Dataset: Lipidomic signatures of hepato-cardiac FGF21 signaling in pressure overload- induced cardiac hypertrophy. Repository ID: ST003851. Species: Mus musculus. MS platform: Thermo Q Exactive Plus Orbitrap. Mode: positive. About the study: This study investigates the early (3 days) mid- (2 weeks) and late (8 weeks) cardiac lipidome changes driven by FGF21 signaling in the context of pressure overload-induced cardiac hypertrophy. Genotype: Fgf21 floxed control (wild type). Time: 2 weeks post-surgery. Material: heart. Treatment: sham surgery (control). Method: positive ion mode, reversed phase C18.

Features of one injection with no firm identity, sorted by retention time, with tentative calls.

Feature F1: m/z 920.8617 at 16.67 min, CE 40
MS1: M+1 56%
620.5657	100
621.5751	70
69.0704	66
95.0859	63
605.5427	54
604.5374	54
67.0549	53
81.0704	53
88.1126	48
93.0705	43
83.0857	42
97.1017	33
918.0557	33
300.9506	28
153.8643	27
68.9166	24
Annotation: Best ion formula, uncertain: C58H114NO6+.
Annotated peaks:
620.5657 = C39H74NO4+
605.5427 = C38H71NO4+•
97.1017 = C7H13+
95.0859 = C7H11+
93.0705 = C7H9+
83.0857 = C6H11+
81.0704 = C6H9+
69.0704 = C5H9+
67.0549 = C5H7+

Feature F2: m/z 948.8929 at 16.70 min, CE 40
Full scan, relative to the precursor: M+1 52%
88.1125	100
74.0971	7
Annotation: Best ion formula, uncertain: C60H118NO6+.

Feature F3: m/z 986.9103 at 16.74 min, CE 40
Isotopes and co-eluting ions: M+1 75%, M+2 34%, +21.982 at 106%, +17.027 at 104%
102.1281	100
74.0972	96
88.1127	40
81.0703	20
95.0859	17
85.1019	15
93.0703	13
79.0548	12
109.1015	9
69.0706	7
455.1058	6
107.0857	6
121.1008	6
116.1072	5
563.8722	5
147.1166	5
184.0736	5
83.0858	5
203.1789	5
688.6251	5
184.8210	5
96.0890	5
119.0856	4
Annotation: Best ion formula, uncertain: C63H120NO6+.
Annotated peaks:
688.6251 = C44H82NO4+
203.1789 = C15H23+
147.1166 = C11H15+
121.1008 = C9H13+
119.0856 = C9H11+
109.1015 = C8H13+
107.0857 = C8H11+
95.0859 = C7H11+
93.0703 = C7H9+
85.1019 = C6H13+
83.0858 = C6H11+
81.0703 = C6H9+
79.0548 = C6H7+
69.0706 = C5H9+

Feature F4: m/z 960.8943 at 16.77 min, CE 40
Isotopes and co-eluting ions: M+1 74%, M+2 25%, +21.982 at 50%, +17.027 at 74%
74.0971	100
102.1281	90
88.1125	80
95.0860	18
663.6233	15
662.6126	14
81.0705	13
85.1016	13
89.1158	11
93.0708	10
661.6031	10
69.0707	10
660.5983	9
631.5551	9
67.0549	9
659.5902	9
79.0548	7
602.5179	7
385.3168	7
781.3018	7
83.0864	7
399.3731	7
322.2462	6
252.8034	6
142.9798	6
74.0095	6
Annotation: Best ion formula, uncertain: C61H118NO6+.
Annotated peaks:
662.6126 = C42H80NO4+
660.5983 = C42H78NO4+
95.0860 = C7H11+
93.0708 = C7H9+
85.1016 = C6H13+
83.0864 = C6H11+
81.0705 = C6H9+
79.0548 = C6H7+
69.0707 = C5H9+
67.0549 = C5H7+

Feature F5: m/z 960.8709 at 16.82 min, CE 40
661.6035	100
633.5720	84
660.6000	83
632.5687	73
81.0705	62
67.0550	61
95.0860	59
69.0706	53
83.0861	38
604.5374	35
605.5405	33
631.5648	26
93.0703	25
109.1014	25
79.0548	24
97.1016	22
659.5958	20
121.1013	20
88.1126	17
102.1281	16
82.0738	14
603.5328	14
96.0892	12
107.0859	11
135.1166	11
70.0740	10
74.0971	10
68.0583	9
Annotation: By mass alone: 135.1166 C10H15+, 121.1013 C9H13+, 109.1014 C8H13+, 107.0859 C8H11+, 102.1281 C6H16N+, 97.1016 C7H13+, 95.0860 C7H11+, 93.0703 C7H9+, 88.1126 C5H14N+, 83.0861 C6H11+, 81.0705 C6H9+, 79.0548 C6H7+, 74.0971 C4H12N+, 69.0706 C5H9+, 67.0550 C5H7+. The spectrum may be mixed.

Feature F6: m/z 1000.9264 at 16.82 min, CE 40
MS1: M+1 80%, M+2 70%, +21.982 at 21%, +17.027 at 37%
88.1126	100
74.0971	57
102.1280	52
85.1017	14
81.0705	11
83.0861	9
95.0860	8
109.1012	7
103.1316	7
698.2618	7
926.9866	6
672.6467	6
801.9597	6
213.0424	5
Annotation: Best ion formula, uncertain: C64H122NO6+.
Annotated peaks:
109.1012 = C8H13+
95.0860 = C7H11+
85.1017 = C6H13+
83.0861 = C6H11+
81.0705 = C6H9+

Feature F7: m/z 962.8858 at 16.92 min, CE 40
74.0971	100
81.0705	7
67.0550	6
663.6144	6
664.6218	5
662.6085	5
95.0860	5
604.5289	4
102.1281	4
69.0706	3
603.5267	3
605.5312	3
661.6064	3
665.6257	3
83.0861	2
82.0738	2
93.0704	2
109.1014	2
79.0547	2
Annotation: By mass alone: 81.0705 C6H9+, 74.0971 C4H12N+, 67.0550 C5H7+. The spectrum may be mixed.

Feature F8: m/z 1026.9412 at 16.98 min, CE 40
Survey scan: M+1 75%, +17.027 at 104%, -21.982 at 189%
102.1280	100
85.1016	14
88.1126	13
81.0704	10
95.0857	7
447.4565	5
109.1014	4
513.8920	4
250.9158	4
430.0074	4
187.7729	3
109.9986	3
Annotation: Ion formula C66H124NO6+; adduct and structure open. Class: Glycerolipids. This scan alone may not settle the call.
Annotated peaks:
447.4565 = C31H59O+
109.1014 = C8H13+
95.0857 = C7H11+
85.1016 = C6H13+
81.0704 = C6H9+

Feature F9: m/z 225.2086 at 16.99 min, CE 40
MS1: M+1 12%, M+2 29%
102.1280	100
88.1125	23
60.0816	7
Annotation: By mass alone: 102.1280 C6H16N+, 88.1125 C5H14N+, 60.0816 C3H10N+. Ranked ion formulas (unconfirmed): C12H25N4+ 0.38.

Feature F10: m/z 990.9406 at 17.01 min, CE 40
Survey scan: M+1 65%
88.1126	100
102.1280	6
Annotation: Best ion formula, uncertain: C63H124NO6+. This scan alone may not settle the call.

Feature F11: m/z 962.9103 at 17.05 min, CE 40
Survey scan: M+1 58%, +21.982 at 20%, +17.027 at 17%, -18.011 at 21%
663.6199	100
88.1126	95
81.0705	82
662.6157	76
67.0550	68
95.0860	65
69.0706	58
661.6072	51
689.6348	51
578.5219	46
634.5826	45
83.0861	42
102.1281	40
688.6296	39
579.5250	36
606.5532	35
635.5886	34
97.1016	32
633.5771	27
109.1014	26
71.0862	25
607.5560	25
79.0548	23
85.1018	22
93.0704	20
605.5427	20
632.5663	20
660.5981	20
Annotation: Best ion formula, uncertain: C61H120NO6+.
Annotated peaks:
689.6348 = C44H83NO4+•
634.5826 = C40H76NO4+
605.5427 = C38H71NO4+•
109.1014 = C8H13+
97.1016 = C7H13+
95.0860 = C7H11+
93.0704 = C7H9+
85.1018 = C6H13+
83.0861 = C6H11+
81.0705 = C6H9+
79.0548 = C6H7+
71.0862 = C5H11+
69.0706 = C5H9+
67.0550 = C5H7+

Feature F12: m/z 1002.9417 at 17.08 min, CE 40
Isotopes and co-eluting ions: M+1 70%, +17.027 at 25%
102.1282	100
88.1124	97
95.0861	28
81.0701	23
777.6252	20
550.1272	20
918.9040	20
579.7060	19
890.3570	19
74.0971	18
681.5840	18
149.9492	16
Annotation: Best ion formula, uncertain: C64H124NO6+.
Annotated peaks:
918.9040 = C63H116NO2+ (CH8O4 lost)
95.0861 = C7H11+
81.0701 = C6H9+

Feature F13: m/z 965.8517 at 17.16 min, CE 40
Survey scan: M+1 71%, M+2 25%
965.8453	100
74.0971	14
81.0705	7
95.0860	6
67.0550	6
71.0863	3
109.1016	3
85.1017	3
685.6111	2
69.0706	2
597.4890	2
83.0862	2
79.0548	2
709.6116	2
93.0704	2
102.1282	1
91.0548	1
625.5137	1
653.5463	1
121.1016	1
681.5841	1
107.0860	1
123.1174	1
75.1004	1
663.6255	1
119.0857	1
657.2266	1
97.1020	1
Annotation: By mass alone: 123.1174 C9H15+, 121.1016 C9H13+, 119.0857 C9H11+, 109.1016 C8H13+, 107.0860 C8H11+, 102.1282 C6H16N+, 97.1020 C7H13+, 95.0860 C7H11+, 93.0704 C7H9+, 91.0548 C7H7+, 85.1017 C6H13+, 83.0862 C6H11+, 81.0705 C6H9+, 79.0548 C6H7+, 74.0971 C4H12N+, 71.0863 C5H11+, 69.0706 C5H9+, 67.0550 C5H7+.

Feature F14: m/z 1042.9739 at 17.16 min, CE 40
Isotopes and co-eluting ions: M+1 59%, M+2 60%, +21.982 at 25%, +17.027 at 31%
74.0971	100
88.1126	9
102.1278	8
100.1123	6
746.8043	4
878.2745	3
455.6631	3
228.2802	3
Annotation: Best ion formula, uncertain: C67H128NO6+.

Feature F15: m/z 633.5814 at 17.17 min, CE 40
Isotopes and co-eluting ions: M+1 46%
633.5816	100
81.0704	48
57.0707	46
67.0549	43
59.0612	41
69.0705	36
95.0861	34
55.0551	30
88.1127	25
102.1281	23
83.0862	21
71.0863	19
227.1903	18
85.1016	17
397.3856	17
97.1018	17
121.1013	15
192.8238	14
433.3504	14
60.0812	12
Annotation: Best ion formula, uncertain: C41H77O4+.
Annotated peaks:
633.5816 = C41H77O4+ (precursor)
121.1013 = C9H13+
97.1018 = C7H13+
95.0861 = C7H11+
85.1016 = C6H13+
83.0862 = C6H11+
81.0704 = C6H9+
71.0863 = C5H11+
69.0705 = C5H9+
67.0549 = C5H7+
57.0707 = C4H9+
55.0551 = C4H7+
